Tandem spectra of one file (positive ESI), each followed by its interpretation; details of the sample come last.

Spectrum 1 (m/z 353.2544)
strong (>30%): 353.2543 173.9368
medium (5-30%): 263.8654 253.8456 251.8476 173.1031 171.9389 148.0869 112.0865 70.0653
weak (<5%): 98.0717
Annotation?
Fragments with one fitting formula: 173.1031 C6H13N4O2+, 112.0865 C5H10N3+, 70.0653 C4H8N+. Retention time: 7.1 min.

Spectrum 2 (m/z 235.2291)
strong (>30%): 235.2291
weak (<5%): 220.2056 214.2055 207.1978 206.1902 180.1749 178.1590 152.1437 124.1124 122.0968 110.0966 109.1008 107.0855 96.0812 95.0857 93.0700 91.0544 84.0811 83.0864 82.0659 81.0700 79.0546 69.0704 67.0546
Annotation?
Precursor loses C2H4 to 207.1978. Retention time: 7.2 min.

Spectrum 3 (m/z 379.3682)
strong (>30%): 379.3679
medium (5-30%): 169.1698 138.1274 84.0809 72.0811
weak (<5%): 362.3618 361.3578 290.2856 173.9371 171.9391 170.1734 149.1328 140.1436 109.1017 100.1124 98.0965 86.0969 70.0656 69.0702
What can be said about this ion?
Ion C24H47N2O+, likely [M+H]+ of C24H46N2O; structure open. Retention time: 7.2 min.
Peak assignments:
- m/z 69.0702 C5H9+
- m/z 70.0656 C4H8N+
- m/z 72.0811 C4H10N+
- m/z 84.0809 C5H10N+
- m/z 86.0969 C5H12N+
- m/z 98.0965 C6H12N+
- m/z 100.1124 C6H14N+
- m/z 109.1017 C8H13+
- m/z 138.1274 C9H16N+
- m/z 140.1436 C9H18N+
- m/z 149.1328 C11H17+
- m/z 169.1698 C10H21N2+
- m/z 361.3578 C24H45N2+
- m/z 379.3679 C24H47N2O+ precursor

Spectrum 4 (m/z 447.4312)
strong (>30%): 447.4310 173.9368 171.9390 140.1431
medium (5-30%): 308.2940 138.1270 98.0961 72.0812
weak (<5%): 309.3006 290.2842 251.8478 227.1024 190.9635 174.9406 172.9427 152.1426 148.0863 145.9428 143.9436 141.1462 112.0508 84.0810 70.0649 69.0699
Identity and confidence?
Fragments with one fitting formula: 148.0863 C8H10N3+, 140.1431 C9H18N+, 138.1270 C9H16N+, 98.0961 C6H12N+, 84.0810 C5H10N+, 72.0812 C4H10N+, 70.0649 C4H8N+, 69.0699 C5H9+. Retention time: 7.2 min.

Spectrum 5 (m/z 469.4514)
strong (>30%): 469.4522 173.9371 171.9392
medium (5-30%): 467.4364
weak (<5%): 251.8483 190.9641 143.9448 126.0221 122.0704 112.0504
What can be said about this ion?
Fragments with one fitting formula: 122.0704 C6H8N3+, 112.0504 C4H6N3O+. Retention time: 7.2 min.

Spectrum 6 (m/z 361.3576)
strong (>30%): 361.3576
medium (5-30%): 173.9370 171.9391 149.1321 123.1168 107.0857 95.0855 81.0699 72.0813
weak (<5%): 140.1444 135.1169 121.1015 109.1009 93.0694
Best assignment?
Ion C24H45N2+, likely [M+H]+ of C24H44N2; structure open. Retention time: 7.4 min.
Peak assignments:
- m/z 72.0813 C4H10N+
- m/z 81.0699 C6H9+
- m/z 93.0694 C7H9+
- m/z 95.0855 C7H11+
- m/z 107.0857 C8H11+
- m/z 109.1009 C8H13+
- m/z 121.1015 C9H13+
- m/z 123.1168 C9H15+
- m/z 135.1169 C10H15+
- m/z 149.1321 C11H17+
- m/z 361.3576 C24H45N2+ precursor

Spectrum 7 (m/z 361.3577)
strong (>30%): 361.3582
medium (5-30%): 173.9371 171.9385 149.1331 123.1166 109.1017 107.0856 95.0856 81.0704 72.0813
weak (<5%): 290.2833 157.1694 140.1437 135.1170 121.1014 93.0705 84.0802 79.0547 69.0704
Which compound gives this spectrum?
Ion C24H45N2+, likely [M+H]+ of C24H44N2; structure open. Retention time: 7.4 min.
Peak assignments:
- m/z 69.0704 C5H9+
- m/z 72.0813 C4H10N+
- m/z 79.0547 C6H7+
- m/z 81.0704 C6H9+
- m/z 84.0802 C5H10N+
- m/z 93.0705 C7H9+
- m/z 95.0856 C7H11+
- m/z 107.0856 C8H11+
- m/z 109.1017 C8H13+
- m/z 121.1014 C9H13+
- m/z 123.1166 C9H15+
- m/z 135.1170 C10H15+
- m/z 140.1437 C9H18N+
- m/z 149.1331 C11H17+
- m/z 157.1694 C9H21N2+
- m/z 290.2833 C20H36N+
- m/z 361.3582 C24H45N2+ precursor

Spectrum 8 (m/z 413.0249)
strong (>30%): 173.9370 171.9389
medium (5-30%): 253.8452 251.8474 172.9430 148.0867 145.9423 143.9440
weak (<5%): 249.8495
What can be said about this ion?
Likely inorganic or metal-containing ion. Retention time: 7.4 min.

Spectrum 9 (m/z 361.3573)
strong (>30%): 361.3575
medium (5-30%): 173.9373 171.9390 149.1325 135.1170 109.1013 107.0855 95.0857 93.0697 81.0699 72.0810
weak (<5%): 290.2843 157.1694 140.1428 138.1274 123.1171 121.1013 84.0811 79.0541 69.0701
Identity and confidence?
Ion C24H45N2+, likely [M+H]+ of C24H44N2; structure open. Retention time: 7.4 min.
Peak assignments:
- m/z 69.0701 C5H9+
- m/z 72.0810 C4H10N+
- m/z 79.0541 C6H7+
- m/z 81.0699 C6H9+
- m/z 84.0811 C5H10N+
- m/z 93.0697 C7H9+
- m/z 95.0857 C7H11+
- m/z 107.0855 C8H11+
- m/z 109.1013 C8H13+
- m/z 121.1013 C9H13+
- m/z 123.1171 C9H15+
- m/z 135.1170 C10H15+
- m/z 138.1274 C9H16N+
- m/z 140.1428 C9H18N+
- m/z 149.1325 C11H17+
- m/z 157.1694 C9H21N2+
- m/z 290.2843 C20H36N+
- m/z 361.3575 C24H45N2+ precursor

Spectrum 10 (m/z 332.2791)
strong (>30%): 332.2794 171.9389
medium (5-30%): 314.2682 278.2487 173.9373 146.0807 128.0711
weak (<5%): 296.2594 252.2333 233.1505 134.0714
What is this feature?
Ion formula C18H38NO4+; adduct and structure open. This scan alone may not settle the call. Retention time: 7.4 min.

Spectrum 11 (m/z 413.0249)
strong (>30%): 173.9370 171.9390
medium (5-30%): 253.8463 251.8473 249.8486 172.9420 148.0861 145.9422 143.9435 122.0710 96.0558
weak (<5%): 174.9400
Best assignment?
Likely inorganic or metal-containing ion. Retention time: 7.5 min.

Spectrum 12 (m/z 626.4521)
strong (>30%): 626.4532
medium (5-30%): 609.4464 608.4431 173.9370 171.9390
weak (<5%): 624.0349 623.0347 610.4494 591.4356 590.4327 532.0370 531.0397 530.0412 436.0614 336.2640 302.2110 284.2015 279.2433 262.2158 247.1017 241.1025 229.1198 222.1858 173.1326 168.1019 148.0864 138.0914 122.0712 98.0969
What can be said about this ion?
Tentative composition C37H60N3O5+. Retention time: 7.6 min.
Peak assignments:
- m/z 98.0969 C6H12N+
- m/z 122.0712 C6H8N3+
- m/z 148.0864 C8H10N3+
- m/z 262.2158 C17H28NO+
- m/z 279.2433 C17H31N2O+
- m/z 284.2015 C19H26NO+
- m/z 302.2110 C19H28NO2+
- m/z 590.4327 C37H56N3O3+
- m/z 608.4431 C37H58N3O4+
- m/z 626.4532 C37H60N3O5+ precursor

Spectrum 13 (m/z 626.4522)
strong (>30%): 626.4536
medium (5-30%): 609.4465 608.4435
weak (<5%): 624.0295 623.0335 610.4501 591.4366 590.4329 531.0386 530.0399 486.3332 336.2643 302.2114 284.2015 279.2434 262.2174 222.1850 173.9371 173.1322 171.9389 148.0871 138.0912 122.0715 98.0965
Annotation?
Tentative composition C37H60N3O5+. Retention time: 7.6 min.
Peak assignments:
- m/z 98.0965 C6H12N+
- m/z 122.0715 C6H8N3+
- m/z 148.0871 C8H10N3+
- m/z 222.1850 C14H24NO+
- m/z 279.2434 C17H31N2O+
- m/z 284.2015 C19H26NO+
- m/z 302.2114 C19H28NO2+
- m/z 590.4329 C37H56N3O3+
- m/z 608.4435 C37H58N3O4+
- m/z 626.4536 C37H60N3O5+ precursor

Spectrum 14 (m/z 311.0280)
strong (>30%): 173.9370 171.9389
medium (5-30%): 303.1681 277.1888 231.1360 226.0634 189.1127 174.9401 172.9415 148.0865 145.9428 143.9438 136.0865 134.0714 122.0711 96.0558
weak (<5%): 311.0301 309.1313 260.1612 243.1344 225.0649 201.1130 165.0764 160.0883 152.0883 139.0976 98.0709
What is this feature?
Unknown. Retention time: 7.6 min.

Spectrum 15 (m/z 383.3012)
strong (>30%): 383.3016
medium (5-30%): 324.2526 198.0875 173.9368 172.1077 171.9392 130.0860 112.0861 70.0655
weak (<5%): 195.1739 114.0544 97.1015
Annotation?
Fragments with one fitting formula: 172.1077 C7H14N3O2+, 130.0860 C6H12NO2+, 114.0544 C5H8NO2+, 112.0861 C5H10N3+, 97.1015 C7H13+, 70.0655 C4H8N+. Retention time: 7.7 min.

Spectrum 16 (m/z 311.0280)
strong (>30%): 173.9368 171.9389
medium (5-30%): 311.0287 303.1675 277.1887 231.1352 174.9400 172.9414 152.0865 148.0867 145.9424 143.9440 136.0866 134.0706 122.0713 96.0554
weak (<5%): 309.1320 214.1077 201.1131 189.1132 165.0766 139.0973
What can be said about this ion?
Fragments with one fitting formula: 134.0706 C7H8N3+, 96.0554 C4H6N3+. Retention time: 7.7 min.

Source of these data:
Sample origin: Agelas (sponge)
Study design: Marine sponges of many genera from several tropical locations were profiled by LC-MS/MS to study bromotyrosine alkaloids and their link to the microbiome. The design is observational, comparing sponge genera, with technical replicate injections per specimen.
Sample metadata: method: C18 reversed phase, positive ESI, Bruker ImpactII Qq-TOF; setting: Solomon Islands; extract: dichloromethane-methanol (1:1); material: frozen sponge tissue
Project: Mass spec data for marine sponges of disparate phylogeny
